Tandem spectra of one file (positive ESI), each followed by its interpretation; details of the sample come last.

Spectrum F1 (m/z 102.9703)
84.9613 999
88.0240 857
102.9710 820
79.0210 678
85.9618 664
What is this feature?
Likely inorganic or metal-containing ion. A better scan would help confirm this. RT = 121 s

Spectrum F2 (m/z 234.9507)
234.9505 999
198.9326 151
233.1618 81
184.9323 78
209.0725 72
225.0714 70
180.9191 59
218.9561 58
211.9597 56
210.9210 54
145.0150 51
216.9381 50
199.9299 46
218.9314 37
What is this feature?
Likely inorganic or metal-containing ion. A better scan would help confirm this. RT = 124 s

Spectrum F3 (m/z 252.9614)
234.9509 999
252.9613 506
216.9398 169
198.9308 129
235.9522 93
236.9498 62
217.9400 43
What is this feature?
Likely inorganic or metal-containing ion. RT = 120 s

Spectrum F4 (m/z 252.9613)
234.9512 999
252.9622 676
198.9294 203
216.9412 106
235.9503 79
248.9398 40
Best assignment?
Likely inorganic or metal-containing ion. RT = 117 s

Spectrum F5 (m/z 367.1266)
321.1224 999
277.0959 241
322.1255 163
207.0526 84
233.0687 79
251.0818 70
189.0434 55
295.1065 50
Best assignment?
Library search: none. Ranked ion formulas (unconfirmed): C18H18F3N2O3+ (score 0.20, explains 87%). Precursor loses CH2O2 to 321.1224. RT = 126 s

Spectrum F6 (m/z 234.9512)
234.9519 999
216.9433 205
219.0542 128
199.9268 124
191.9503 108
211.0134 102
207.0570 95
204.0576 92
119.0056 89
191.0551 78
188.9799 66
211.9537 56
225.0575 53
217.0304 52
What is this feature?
Likely inorganic or metal-containing ion. A better scan would help confirm this. RT = 126 s

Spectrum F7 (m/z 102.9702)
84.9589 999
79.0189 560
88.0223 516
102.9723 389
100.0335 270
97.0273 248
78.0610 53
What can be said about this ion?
Likely inorganic or metal-containing ion. A better scan would help confirm this. RT = 119 s

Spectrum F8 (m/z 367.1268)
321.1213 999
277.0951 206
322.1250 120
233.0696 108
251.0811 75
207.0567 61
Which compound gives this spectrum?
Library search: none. Ranked ion formulas (unconfirmed): C18H18F3N2O3+ (score 0.23, explains 90%). Precursor loses CH2O2 to 321.1213. RT = 127 s

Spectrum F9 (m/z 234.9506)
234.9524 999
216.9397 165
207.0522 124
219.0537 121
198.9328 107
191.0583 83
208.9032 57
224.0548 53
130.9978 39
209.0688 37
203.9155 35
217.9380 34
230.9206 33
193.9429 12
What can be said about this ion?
Likely inorganic or metal-containing ion. A better scan would help confirm this. RT = 116 s

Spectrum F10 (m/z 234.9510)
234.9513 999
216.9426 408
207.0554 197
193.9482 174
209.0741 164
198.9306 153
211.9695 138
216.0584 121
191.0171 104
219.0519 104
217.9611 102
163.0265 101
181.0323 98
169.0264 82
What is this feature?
Likely inorganic or metal-containing ion. A better scan would help confirm this. RT = 118 s

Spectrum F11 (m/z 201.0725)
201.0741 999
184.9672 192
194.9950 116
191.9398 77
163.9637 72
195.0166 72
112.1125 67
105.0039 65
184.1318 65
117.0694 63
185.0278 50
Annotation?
Likely inorganic or metal-containing ion. A better scan would help confirm this. RT = 126 s

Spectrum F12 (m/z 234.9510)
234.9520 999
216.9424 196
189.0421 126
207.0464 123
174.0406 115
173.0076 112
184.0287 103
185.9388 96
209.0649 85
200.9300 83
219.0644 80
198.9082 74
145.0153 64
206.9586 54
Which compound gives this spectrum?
Likely inorganic or metal-containing ion. A better scan would help confirm this. RT = 121 s

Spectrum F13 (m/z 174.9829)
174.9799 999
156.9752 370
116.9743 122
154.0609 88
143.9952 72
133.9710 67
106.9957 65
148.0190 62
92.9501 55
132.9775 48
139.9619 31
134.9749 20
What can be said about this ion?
Likely inorganic or metal-containing ion. A better scan would help confirm this. RT = 127 s

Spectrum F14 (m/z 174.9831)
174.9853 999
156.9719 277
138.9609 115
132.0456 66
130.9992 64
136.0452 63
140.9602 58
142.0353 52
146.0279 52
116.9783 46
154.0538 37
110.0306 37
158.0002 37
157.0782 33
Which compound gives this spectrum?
Likely inorganic or metal-containing ion. A better scan would help confirm this. RT = 126 s

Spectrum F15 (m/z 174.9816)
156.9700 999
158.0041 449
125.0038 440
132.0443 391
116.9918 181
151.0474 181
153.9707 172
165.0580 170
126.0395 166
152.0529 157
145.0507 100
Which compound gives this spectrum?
Likely inorganic or metal-containing ion. A better scan would help confirm this. RT = 125 s

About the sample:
Species: Homo sapiens
Instrument: maXis
Preparation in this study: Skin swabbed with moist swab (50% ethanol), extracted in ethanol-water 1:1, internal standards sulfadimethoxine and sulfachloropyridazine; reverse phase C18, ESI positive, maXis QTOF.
Run details: material: facial skin swab; method: C18 reverse phase, ESI positive, maXis; clinical group: healthy; extract: ethanol-water 1:1
Data set: Shiseido skin samples
